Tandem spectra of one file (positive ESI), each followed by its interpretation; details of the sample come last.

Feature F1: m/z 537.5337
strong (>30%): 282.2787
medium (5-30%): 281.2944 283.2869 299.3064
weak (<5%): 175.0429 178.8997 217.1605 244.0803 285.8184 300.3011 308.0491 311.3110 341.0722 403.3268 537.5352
[M+H]+ of C34H68N2O2; a weak lead is N-[2-(hexadecanoylamino)ethyl]hexadecanamide, CCCCCCCCCCCCCCCC(=O)NCCNC(=O)CCCCCCCCCCCCCCC or something close to it. Likely class: Fatty Acyls. Elutes at 11.1 min.
Peak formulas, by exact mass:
- 281.2944: C18H37N2+
- 282.2787: C18H36NO+
- 299.3064: C18H39N2O+
- 537.5352: C34H69N2O2+ precursor
Candidates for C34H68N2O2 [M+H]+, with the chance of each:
- N-[2-(hexadecanoylamino)ethyl]hexadecanamide, CCCCCCCCCCCCCCCC(=O)NCCNC(=O)CCCCCCCCCCCCCCC 0.67
- not listed 0.33

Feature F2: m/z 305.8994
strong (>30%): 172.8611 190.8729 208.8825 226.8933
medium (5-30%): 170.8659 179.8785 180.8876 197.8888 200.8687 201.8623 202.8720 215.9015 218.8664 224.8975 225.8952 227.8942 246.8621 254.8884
Reads as inorganic or metal-containing ion. Elutes at 12.4 min.

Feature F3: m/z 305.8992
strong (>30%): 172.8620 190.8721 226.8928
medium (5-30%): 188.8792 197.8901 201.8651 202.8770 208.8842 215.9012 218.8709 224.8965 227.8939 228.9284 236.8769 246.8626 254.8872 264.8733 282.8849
Reads as inorganic or metal-containing ion. Elutes at 12.3 min.

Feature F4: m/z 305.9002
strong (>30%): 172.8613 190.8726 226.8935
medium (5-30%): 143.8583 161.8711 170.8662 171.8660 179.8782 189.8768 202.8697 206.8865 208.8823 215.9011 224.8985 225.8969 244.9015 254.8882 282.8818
Reads as inorganic or metal-containing ion. Elutes at 12.4 min.

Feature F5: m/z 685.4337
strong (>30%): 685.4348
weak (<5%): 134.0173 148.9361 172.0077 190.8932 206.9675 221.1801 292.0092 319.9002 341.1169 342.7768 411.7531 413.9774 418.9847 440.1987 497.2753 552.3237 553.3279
Ion formula probably C42H63NaO4P+. This scan alone may not settle the call. Elutes at 10.7 min.

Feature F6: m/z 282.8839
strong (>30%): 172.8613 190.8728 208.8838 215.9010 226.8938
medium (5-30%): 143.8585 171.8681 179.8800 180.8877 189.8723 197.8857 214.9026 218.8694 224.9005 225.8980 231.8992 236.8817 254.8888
Reads as inorganic or metal-containing ion. Elutes at 12.5 min.

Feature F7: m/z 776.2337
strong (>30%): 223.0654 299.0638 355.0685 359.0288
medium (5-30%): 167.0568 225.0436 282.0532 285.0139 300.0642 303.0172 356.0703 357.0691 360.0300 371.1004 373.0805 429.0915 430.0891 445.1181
Reads as siloxane background ion. Elutes at 9.7 min.

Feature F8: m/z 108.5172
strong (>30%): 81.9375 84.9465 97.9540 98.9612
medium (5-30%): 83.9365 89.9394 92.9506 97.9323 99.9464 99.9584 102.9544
Reads as inorganic or metal-containing ion. Elutes at 12.2 min.

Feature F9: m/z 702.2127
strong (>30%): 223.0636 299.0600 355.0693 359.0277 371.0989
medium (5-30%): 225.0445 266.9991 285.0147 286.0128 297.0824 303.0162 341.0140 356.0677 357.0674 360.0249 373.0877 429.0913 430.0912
Reads as siloxane background ion. Elutes at 9.3 min.

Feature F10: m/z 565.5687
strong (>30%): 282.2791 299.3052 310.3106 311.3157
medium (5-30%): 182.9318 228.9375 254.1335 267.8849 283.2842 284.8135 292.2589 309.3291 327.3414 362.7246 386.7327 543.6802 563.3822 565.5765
[M+H]+ of C36H72N2O2; a weak lead is N-[2-(hexadecanoylamino)ethyl]octadecanamide, CCCCCCCCCCCCCCCCCC(=O)NCCNC(=O)CCCCCCCCCCCCCCC or something close to it. This scan alone may not settle the call. Elutes at 8.9 min.
Peak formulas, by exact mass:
- 282.2791: C18H36NO+
- 299.3052: C18H39N2O+
- 310.3106: C20H40NO+
Candidates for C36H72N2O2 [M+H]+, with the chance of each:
- N-[2-(hexadecanoylamino)ethyl]octadecanamide, CCCCCCCCCCCCCCCCCC(=O)NCCNC(=O)CCCCCCCCCCCCCCC 0.67
- not listed 0.33

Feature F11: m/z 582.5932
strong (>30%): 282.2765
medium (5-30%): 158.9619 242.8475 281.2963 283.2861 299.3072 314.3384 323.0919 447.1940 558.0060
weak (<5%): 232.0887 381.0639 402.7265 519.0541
Ion formula probably C36H76N3O2+. This scan alone may not settle the call. Elutes at 11.2 min.

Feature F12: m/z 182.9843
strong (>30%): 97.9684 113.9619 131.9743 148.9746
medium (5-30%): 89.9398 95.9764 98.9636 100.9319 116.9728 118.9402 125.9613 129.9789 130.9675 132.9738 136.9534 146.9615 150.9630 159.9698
Reads as inorganic or metal-containing ion. Elutes at 12.3 min.

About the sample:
Species: Mus musculus
MS platform: impact
This injection: health: healthy; material: caecum tissue; extract: methanol-water (1:1); method: C18 RP-UHPLC, Bruker Maxis Impact, positive ESI
Study: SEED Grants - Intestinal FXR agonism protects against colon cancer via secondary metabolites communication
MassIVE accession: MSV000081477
